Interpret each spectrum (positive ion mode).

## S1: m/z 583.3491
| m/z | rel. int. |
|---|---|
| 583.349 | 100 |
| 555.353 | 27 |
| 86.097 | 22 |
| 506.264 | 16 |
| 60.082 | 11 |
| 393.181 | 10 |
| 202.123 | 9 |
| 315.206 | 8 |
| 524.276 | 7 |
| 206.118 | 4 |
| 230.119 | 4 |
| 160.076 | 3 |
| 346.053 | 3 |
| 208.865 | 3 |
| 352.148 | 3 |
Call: Losses from the precursor: CO to 555.353, C3H9N to 524.276. Low-mass fragments fit 86.097 C5H12N+, 60.082 C3H10N+. Commonly read as 86.097 (leucine or isoleucine immonium), though other structures fit. RT = 4.9 min

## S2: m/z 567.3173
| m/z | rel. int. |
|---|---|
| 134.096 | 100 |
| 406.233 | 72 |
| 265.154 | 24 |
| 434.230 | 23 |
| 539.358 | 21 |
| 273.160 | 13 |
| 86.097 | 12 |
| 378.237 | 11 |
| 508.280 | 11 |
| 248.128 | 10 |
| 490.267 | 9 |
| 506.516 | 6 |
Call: Ion C31H43N4O6+, likely [M+H]+ of C31H42N4O6; structure open. A better scan would help confirm this. (p = 0.92). RT = 4.9 min.
Ranked candidates for C31H42N4O6 [M+H]+: CNC(Cc1ccccc1)C(=O)NC1C(=O)NC(CC(C)C)C(=O)NC(C(=O)O)Cc2ccc(cc2)OC1C(C)C (in silico) 0.10 | CCC(C)C1NC(=O)C(NC(=O)C(Cc2ccccc2)NC)C(C(C)C)Oc2ccc(cc2)CC(C(=O)O)NC1=O (in silico) 0.07 | none of these 0.83
Assigned peaks: 508.280 = C29H38N3O5+ loss of C2H5NO | 434.230 = C22H32N3O6+ | 406.233 = C21H32N3O5+ | 273.160 = C16H21N2O2+ | 265.154 = C14H21N2O3+ | 248.128 = C14H18NO3+ | 134.096 = C9H12N+ | 86.097 = C5H12N+

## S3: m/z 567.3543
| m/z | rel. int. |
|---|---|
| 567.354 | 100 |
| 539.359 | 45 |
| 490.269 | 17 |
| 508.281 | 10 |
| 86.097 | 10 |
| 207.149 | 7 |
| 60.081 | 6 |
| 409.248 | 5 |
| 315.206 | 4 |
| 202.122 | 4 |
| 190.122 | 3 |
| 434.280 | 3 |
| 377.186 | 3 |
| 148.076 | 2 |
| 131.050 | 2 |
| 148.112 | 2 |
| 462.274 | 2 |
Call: Losses from the precursor: CO to 539.359, C3H9N to 508.281. Low-mass fragments fit 86.097 C5H12N+, 60.081 C3H10N+. Commonly read as 86.097 (leucine or isoleucine immonium), though other structures fit. RT = 5.0 min

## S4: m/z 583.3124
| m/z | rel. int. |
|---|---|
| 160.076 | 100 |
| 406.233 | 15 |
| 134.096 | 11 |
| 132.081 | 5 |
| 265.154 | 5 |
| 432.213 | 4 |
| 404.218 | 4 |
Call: Ion C31H43N4O7+, likely [M+H]+ of C31H42N4O7; structure open. (p = 0.71). RT = 4.9 min.
Assigned peaks: 432.213 = C22H30N3O6+ | 406.233 = C21H32N3O5+ | 404.218 = C21H30N3O5+ | 265.154 = C14H21N2O3+ | 160.076 = C10H10NO+ | 134.096 = C9H12N+ | 132.081 = C9H10N+

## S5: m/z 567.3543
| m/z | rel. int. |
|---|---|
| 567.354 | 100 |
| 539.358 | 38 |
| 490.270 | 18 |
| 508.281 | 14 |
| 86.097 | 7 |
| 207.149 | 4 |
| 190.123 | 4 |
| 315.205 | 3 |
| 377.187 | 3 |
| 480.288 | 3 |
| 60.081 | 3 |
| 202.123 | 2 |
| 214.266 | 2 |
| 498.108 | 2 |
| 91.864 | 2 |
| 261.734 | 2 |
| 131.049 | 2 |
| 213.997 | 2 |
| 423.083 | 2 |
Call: Losses from the precursor: C3H9N to 508.281. Low-mass fragments fit 86.097 C5H12N+, 60.081 C3H10N+. Commonly read as 86.097 (leucine or isoleucine immonium), though other structures fit. RT = 5.0 min

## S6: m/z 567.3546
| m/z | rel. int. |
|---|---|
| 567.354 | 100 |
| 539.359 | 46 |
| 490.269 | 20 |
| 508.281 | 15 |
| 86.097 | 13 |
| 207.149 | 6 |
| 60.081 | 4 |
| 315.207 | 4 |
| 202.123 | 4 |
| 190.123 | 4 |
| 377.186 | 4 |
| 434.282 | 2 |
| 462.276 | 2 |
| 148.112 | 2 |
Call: Losses from the precursor: CO to 539.359, C3H9N to 508.281. Low-mass fragments fit 86.097 C5H12N+, 60.081 C3H10N+. Commonly read as 86.097 (leucine or isoleucine immonium), though other structures fit. RT = 5.0 min

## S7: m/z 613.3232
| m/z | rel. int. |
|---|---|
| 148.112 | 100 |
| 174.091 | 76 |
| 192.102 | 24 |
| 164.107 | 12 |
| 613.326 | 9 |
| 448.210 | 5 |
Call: Ion formula probably C33H41N8O4+. (p = 0.51). RT = 5.0 min.
Ranked candidates for C33H40N8O4 [M+H]+: COCCN1CCn2nc(Nc3cc(-c4ccnc(N5CCn6c(cc7c6CC(C)(C)C7)C5=O)c4CO)cn(C)c3=O)cc2C1 0.09 | COCCN1CCn2nc(Nc3cc(-c4nccc(N5CCn6c(cc7c6CC(C)(C)C7)C5=O)c4CO)cn(C)c3=O)cc2C1 0.03 | none of these 0.88
Assigned peaks: 613.326 = C33H41N8O4+ precursor | 448.210 = C23H26N7O3+ | 192.102 = C11H14NO2+ | 174.091 = C11H12NO+ | 164.107 = C10H14NO+ | 148.112 = C10H14N+

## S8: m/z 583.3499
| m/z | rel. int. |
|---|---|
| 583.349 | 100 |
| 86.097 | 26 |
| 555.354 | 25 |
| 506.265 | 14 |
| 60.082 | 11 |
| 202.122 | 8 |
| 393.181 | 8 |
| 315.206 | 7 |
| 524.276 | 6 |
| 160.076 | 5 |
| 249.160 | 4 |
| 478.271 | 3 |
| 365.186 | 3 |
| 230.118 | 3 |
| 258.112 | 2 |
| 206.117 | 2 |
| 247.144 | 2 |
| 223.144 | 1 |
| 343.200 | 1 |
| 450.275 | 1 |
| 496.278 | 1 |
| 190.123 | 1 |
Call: Losses from the precursor: CO to 555.354, C3H9N to 524.276. Low-mass fragments fit 86.097 C5H12N+, 60.082 C3H10N+. Commonly read as 86.097 (leucine or isoleucine immonium), though other structures fit. RT = 4.9 min

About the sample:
Organism: Aglaonema commutatum
MS platform: Orbitrap Fusion
Run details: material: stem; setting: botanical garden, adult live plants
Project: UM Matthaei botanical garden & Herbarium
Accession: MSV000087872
